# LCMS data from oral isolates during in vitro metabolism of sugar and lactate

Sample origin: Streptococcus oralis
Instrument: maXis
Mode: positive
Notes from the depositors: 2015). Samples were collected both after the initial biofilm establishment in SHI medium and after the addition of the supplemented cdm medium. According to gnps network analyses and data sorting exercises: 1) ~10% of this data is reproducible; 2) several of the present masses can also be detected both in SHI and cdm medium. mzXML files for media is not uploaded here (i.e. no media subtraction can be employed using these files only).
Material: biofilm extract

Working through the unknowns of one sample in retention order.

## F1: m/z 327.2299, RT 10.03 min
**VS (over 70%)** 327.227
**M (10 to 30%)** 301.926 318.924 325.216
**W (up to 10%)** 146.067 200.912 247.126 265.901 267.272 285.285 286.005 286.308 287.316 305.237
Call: Ion formula C20H32NaO2+; adduct and structure open. Another ion of the same compound would help confirm this.

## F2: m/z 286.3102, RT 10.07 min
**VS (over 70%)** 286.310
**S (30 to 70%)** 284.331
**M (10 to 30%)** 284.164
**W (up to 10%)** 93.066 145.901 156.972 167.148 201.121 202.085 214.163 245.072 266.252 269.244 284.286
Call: Best ion formula, uncertain: C18H40NO+. This scan alone may not settle the call.

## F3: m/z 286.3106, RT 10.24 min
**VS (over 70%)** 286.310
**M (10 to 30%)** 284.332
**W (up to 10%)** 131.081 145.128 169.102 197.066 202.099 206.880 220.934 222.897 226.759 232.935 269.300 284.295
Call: Best ion formula, uncertain: C18H40NO+. This scan alone may not settle the call.

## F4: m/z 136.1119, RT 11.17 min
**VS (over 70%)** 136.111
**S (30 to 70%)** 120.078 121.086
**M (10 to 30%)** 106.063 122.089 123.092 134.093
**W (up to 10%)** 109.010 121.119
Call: Best ion formula, uncertain: C9H14N+. This scan alone may not settle the call. Some main peaks are unassigned, so the spectrum may be mixed.

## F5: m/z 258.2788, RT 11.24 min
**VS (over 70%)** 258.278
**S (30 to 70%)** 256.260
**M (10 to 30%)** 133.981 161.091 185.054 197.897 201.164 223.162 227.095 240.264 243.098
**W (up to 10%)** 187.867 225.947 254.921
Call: Best ion formula, uncertain: C16H36NO+. This scan alone may not settle the call. Some main peaks are unassigned, so the spectrum may be mixed.

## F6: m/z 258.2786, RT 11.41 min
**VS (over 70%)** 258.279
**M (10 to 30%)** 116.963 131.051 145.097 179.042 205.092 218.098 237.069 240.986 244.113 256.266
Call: Best ion formula, uncertain: C16H36NO+. This scan alone may not settle the call. Some main peaks are unassigned, so the spectrum may be mixed.

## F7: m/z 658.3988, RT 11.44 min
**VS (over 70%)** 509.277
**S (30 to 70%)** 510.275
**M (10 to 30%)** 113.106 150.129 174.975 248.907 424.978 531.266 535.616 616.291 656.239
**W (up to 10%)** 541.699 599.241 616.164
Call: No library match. No formula scored well. Small ions: 150.129 C10H16N+, 113.106 C6H13N2+.

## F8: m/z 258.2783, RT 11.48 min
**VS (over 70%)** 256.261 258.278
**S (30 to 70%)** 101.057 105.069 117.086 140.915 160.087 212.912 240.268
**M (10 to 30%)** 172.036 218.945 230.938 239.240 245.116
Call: Best ion formula, uncertain: C16H36NO+. This scan alone may not settle the call.

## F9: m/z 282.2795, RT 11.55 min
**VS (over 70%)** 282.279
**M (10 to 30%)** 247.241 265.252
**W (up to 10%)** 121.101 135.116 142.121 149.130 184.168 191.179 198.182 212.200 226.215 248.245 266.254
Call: Probably FA 18:1 amide, C18H35NO, as [M+H]+. Confidence 0.75.
Fragment ions: 282.279 C18H36NO+ precursor; 265.252 C18H33O+; 247.241 C18H31+; 226.215 C14H28NO+; 212.200 C13H26NO+; 198.182 C12H24NO+; 184.168 C11H22NO+; 142.121 C8H16NO+; 135.116 C10H15+; 121.101 C9H13+

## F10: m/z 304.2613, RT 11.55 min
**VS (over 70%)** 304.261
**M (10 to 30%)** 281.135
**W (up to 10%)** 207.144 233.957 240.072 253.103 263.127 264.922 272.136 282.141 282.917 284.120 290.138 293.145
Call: Ion formula C18H35NNaO+; adduct and structure open. Another ion of the same compound would help confirm this.

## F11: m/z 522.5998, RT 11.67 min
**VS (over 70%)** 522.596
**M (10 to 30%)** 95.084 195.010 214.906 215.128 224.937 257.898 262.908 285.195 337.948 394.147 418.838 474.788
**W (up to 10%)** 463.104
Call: Best ion formula, uncertain: C36H76N+. This scan alone may not settle the call. Some main peaks are unassigned, so the spectrum may be mixed.

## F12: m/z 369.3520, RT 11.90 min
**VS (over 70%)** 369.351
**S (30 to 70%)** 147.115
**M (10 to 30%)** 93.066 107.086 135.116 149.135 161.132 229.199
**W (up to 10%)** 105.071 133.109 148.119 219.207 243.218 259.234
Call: Best ion formula, uncertain: C27H45+.

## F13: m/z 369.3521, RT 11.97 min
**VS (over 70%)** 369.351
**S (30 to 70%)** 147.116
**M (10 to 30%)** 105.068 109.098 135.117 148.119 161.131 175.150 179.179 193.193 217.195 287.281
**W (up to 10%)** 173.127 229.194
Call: Best ion formula, uncertain: C27H45+. Confidence 0.80.
Fragment ions: 369.351 C27H45+ precursor; 229.194 C17H25+; 217.195 C16H25+; 193.193 C14H25+; 179.179 C13H23+; 161.131 C12H17+; 147.116 C11H15+; 135.117 C10H15+; 105.068 C8H9+

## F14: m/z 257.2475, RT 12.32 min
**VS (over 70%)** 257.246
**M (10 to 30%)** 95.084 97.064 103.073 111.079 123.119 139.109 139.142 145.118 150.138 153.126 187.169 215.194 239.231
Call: Best ion formula, uncertain: C16H33O2+.

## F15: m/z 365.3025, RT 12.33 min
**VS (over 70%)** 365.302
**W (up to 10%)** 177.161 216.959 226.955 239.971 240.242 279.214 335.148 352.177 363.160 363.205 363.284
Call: Best ion formula, uncertain: C21H42NaO3+. Another ion of the same compound would help confirm this.
